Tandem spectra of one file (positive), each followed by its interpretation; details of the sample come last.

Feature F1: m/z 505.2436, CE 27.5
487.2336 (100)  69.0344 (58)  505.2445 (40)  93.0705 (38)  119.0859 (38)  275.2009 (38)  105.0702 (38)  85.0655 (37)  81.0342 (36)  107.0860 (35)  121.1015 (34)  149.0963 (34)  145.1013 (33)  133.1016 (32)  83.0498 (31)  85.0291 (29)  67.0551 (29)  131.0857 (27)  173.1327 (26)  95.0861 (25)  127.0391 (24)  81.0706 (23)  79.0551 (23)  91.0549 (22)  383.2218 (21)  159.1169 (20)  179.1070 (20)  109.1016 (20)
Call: Ion formula probably C27H37O9+. Estimated probability 0.83.
Peak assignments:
  505.2445 C27H37O9+ (precursor)
  487.2336 C27H35O8+ loss of H2O
  383.2218 C24H31O4+
  275.2009 C18H27O2+
  179.1070 C11H15O2+
  173.1327 C13H17+
  159.1169 C12H15+
  149.0963 C10H13O+
  145.1013 C11H13+
  133.1016 C10H13+
  131.0857 C10H11+
  127.0391 C6H7O3+
  121.1015 C9H13+
  119.0859 C9H11+
  109.1016 C8H13+
  107.0860 C8H11+
  105.0702 C8H9+
  95.0861 C7H11+
  93.0705 C7H9+
  91.0549 C7H7+
  85.0655 C5H9O+
  85.0291 C4H5O2+
  83.0498 C5H7O+
  81.0706 C6H9+
  81.0342 C5H5O+
  79.0551 C6H7+
  69.0344 C4H5O+
  67.0551 C5H7+

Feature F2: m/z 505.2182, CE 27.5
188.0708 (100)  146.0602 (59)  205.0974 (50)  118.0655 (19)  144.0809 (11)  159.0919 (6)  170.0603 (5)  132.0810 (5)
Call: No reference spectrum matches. Candidate ion formulas, none certain: C25H33N2O9+ (98% of fragment height). Under C25H33N2O9+: peaks explained: 205.0974 C11H13N2O2+, 188.0708 C11H10NO2+, 170.0603 C11H8NO+, 159.0919 C10H11N2+, 146.0602 C9H8NO+, 144.0809 C10H10N+, 132.0810 C9H10N+, 118.0655 C8H8N+.

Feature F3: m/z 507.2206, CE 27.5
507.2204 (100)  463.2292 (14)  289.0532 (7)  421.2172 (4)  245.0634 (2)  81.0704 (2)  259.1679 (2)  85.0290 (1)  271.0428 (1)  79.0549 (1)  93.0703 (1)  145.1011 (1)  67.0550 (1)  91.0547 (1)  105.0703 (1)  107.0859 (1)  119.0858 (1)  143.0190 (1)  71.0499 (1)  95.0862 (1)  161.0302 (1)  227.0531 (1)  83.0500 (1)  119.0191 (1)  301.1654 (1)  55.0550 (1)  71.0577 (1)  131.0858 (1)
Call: Likely formula C24H36O10 ([M+Na]+, ion C24H36NaO10+).

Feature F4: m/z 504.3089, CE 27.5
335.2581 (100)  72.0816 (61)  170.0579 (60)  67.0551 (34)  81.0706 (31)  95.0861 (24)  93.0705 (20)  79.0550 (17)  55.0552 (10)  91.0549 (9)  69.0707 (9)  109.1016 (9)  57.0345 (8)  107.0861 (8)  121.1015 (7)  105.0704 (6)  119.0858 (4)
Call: Tentatively CCC=CCC=CCC=CCCCCCCCC(=O)OCC(O)COP(=O)(O)OCCN(C)C or a related isomer (C25H46NO7P, [M+H]+). Estimated probability 0.50.
Peak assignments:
  335.2581 C21H35O3+
  170.0579 C4H13NO4P+
  121.1015 C9H13+
  119.0858 C9H11+
  109.1016 C8H13+
  107.0861 C8H11+
  105.0704 C8H9+
  95.0861 C7H11+
  93.0705 C7H9+
  91.0549 C7H7+
  81.0706 C6H9+
  79.0550 C6H7+
  72.0816 C4H10N+
  69.0707 C5H9+
  67.0551 C5H7+
  57.0345 C3H5O+
  55.0552 C4H7+
Ranked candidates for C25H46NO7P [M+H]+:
  CCC=CCC=CCC=CCCCCCCCC(=O)OCC(O)COP(=O)(O)OCCN(C)C, p=0.32
  CCC=CCC=CCC=CCCCCCCCC(=O)OC(CO)COP(=O)(O)OCCN(C)C (in silico), p=0.04
  something else, p=0.64

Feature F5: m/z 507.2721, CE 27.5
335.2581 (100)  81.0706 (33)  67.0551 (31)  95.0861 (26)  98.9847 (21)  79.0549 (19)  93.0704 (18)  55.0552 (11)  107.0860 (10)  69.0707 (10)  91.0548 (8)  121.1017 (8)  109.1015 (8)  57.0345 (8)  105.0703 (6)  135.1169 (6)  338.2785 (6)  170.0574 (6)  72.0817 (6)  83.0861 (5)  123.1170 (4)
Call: Probably LPG 18:3, C24H43O9P, as [M+H]+. Estimated probability 0.88.
Peak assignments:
  335.2581 C21H35O3+
  135.1169 C10H15+
  123.1170 C9H15+
  121.1017 C9H13+
  109.1015 C8H13+
  107.0860 C8H11+
  105.0703 C8H9+
  98.9847 H4O4P+
  95.0861 C7H11+
  93.0704 C7H9+
  91.0548 C7H7+
  83.0861 C6H11+
  81.0706 C6H9+
  79.0549 C6H7+
  69.0707 C5H9+
  67.0551 C5H7+
  57.0345 C3H5O+
  55.0552 C4H7+

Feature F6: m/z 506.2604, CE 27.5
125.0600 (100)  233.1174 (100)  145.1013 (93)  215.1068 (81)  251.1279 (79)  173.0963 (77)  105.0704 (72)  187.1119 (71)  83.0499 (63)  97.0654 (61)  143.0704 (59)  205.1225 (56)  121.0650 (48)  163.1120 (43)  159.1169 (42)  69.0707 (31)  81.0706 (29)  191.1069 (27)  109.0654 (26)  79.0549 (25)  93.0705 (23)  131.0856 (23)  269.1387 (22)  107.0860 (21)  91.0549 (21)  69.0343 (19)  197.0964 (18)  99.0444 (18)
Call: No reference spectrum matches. Candidate ion formulas, none certain: C23H40NO11+ (96% of fragment height); C24H44NO6S2+ (96% of fragment height). If right, neutral C23H36O11, [M+NH4]+. Under C23H40NO11+: assigned ions: 269.1387 C14H21O5+, 251.1279 C14H19O4+, 233.1174 C14H17O3+, 215.1068 C14H15O2+, 205.1225 C13H17O2+, 197.0964 C14H13O+, 191.1069 C12H15O2+, 187.1119 C13H15O+, 173.0963 C12H13O+, 163.1120 C11H15O+, 159.1169 C12H15+, 145.1013 C11H13+, 143.0704 C7H11O3+, 131.0856 C10H11+, 125.0600 C7H9O2+, 121.0650 C8H9O+, 109.0654 C7H9O+, 107.0860 C8H11+, 105.0704 C8H9+, 99.0444 C5H7O2+, 97.0654 C6H9O+, 93.0705 C7H9+, 91.0549 C7H7+, 83.0499 C5H7O+, 81.0706 C6H9+, 79.0549 C6H7+, 69.0707 C5H9+, 69.0343 C4H5O+.

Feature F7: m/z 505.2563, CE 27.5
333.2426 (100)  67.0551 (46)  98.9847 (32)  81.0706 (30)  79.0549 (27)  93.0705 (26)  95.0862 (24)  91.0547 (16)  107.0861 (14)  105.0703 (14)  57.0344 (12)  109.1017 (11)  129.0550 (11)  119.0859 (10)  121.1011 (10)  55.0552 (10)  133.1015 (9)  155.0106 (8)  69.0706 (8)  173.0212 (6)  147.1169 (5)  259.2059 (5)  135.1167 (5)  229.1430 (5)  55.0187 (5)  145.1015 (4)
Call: Probably LPG 18:4, C24H41O9P, as [M+H]+. Estimated probability 0.83.
Peak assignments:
  333.2426 C21H33O3+
  259.2059 C18H27O+
  229.1430 C12H21O4+
  173.0212 C3H10O6P+
  155.0106 C3H8O5P+
  147.1169 C11H15+
  145.1015 C11H13+
  135.1167 C10H15+
  133.1015 C10H13+
  129.0550 C6H9O3+
  121.1011 C9H13+
  119.0859 C9H11+
  109.1017 C8H13+
  107.0861 C8H11+
  105.0703 C8H9+
  98.9847 H4O4P+
  95.0862 C7H11+
  93.0705 C7H9+
  91.0547 C7H7+
  81.0706 C6H9+
  79.0549 C6H7+
  69.0706 C5H9+
  67.0551 C5H7+
  57.0344 C3H5O+
  55.0552 C4H7+
  55.0187 C3H3O+

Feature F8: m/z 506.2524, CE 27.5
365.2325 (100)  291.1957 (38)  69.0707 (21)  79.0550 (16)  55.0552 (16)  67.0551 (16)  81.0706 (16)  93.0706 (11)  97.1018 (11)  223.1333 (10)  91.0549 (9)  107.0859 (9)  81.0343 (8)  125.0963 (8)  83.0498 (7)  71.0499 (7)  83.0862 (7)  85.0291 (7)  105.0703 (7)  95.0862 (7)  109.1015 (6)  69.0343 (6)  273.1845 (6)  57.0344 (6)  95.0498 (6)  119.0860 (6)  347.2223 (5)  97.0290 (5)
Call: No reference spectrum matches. No confident formula. By mass alone: 125.0963 C8H13O+, 119.0860 C9H11+, 109.1015 C8H13+, 107.0859 C8H11+, 105.0703 C8H9+, 97.1018 C7H13+, 95.0862 C7H11+, 95.0498 C6H7O+, 93.0706 C7H9+, 91.0549 C7H7+, 85.0291 C4H5O2+, 83.0862 C6H11+, 83.0498 C5H7O+, 81.0706 C6H9+, 81.0343 C5H5O+.

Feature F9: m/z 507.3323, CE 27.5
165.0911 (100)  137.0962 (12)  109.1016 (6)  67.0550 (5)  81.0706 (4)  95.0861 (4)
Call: Ion formula probably C29H47O7+. Likely class: Prenol lipids. Estimated probability 0.87.
Peak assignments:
  165.0911 C10H13O2+
  137.0962 C9H13O+
  109.1016 C8H13+
  95.0861 C7H11+
  81.0706 C6H9+
  67.0550 C5H7+

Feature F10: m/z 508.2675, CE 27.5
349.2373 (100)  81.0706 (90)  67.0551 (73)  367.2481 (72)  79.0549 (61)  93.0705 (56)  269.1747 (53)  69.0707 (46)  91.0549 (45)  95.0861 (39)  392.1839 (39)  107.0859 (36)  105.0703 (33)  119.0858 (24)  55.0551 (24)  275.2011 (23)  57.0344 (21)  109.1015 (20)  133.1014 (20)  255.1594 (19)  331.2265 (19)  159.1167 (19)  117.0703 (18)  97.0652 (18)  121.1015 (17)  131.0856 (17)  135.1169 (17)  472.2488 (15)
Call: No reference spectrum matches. No confident formula. Neutral losses: C2H8NO4P to 367.2481. By mass alone: 159.1167 C12H15+, 135.1169 C10H15+, 133.1014 C10H13+, 131.0856 C10H11+, 121.1015 C9H13+, 119.0858 C9H11+, 117.0703 C9H9+, 109.1015 C8H13+, 107.0859 C8H11+, 105.0703 C8H9+, 97.0652 C6H9O+, 95.0861 C7H11+, 93.0705 C7H9+, 91.0549 C7H7+, 81.0706 C6H9+, 79.0549 C6H7+. Possible markers: 91.0549 (benzyl or tropylium).

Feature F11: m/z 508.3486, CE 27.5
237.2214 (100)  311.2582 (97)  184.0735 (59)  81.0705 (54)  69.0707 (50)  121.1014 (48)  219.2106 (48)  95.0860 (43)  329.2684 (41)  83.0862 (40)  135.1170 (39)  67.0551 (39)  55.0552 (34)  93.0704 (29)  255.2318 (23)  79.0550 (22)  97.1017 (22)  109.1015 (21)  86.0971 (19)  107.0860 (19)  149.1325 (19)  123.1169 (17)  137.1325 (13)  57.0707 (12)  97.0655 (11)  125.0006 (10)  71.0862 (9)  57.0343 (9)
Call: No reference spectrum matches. No confident formula. By mass alone: 149.1325 C11H17+, 137.1325 C10H17+, 135.1170 C10H15+, 123.1169 C9H15+, 121.1014 C9H13+, 109.1015 C8H13+, 107.0860 C8H11+, 97.1017 C7H13+, 97.0655 C6H9O+, 95.0860 C7H11+, 93.0704 C7H9+, 86.0971 C5H12N+, 83.0862 C6H11+, 81.0705 C6H9+, 79.0550 C6H7+, 71.0862 C5H11+.

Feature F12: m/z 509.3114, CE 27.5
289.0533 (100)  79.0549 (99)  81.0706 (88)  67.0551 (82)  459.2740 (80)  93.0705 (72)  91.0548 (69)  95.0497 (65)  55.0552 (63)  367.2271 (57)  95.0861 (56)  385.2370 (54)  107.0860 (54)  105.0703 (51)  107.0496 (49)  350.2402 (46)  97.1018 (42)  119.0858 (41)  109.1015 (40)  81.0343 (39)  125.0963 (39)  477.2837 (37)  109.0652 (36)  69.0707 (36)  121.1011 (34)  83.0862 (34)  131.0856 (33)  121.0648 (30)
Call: Ion formula probably C28H45O8+. Estimated probability 0.78.
Peak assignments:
  459.2740 C27H39O6+ loss of CH6O2
  131.0856 C10H11+
  125.0963 C8H13O+
  121.1011 C9H13+
  121.0648 C8H9O+
  119.0858 C9H11+
  109.1015 C8H13+
  109.0652 C7H9O+
  107.0860 C8H11+
  107.0496 C7H7O+
  105.0703 C8H9+
  97.1018 C7H13+
  95.0861 C7H11+
  95.0497 C6H7O+
  93.0705 C7H9+
  91.0548 C7H7+
  83.0862 C6H11+
  81.0706 C6H9+
  81.0343 C5H5O+
  79.0549 C6H7+
  69.0707 C5H9+
  67.0551 C5H7+
  55.0552 C4H7+

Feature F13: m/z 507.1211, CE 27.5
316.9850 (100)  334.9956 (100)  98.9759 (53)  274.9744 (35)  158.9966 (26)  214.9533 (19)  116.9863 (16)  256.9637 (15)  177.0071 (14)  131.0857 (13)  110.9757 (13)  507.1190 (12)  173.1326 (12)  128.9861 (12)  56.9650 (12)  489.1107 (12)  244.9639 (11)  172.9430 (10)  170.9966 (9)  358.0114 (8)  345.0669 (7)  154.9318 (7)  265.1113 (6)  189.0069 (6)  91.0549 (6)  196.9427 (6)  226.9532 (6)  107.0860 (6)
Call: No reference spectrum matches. No confident formula. Neutral losses: H2O to 489.1107. By mass alone: 173.1326 C13H17+, 131.0857 C10H11+, 107.0860 C8H11+, 91.0549 C7H7+.

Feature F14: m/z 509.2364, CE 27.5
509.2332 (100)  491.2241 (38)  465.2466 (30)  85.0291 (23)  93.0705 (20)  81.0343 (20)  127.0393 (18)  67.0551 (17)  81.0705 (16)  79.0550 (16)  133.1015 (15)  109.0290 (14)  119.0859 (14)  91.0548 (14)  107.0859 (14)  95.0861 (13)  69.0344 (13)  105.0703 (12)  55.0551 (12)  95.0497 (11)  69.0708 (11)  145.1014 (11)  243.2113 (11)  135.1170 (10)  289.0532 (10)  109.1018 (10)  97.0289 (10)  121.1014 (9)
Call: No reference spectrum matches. No confident formula. Neutral losses: CO2 to 465.2466. By mass alone: 145.1014 C11H13+, 135.1170 C10H15+, 133.1015 C10H13+, 127.0393 C6H7O3+, 121.1014 C9H13+, 119.0859 C9H11+, 109.1018 C8H13+, 109.0290 C6H5O2+, 107.0859 C8H11+, 105.0703 C8H9+, 97.0289 C5H5O2+, 95.0861 C7H11+, 95.0497 C6H7O+, 93.0705 C7H9+, 91.0548 C7H7+, 85.0291 C4H5O2+, 81.0705 C6H9+, 81.0343 C5H5O+, 79.0550 C6H7+. Possible markers: 91.0548 (benzyl or tropylium).

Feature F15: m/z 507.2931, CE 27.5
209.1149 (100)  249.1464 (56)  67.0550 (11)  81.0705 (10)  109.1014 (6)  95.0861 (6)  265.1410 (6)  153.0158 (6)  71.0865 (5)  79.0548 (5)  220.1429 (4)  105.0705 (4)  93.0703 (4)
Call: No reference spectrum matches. Candidate ion formulas, none certain: C26H44NaO8+ (77% of fragment height). By mass alone: 109.1014 C8H13+, 95.0861 C7H11+, 81.0705 C6H9+.

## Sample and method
Organism listed for the study: Calystegia hederacea
Acquired on: Q Exactive
Study: Reference metabolome of Calystegia hederacea, several tissues, redundant spectra removed
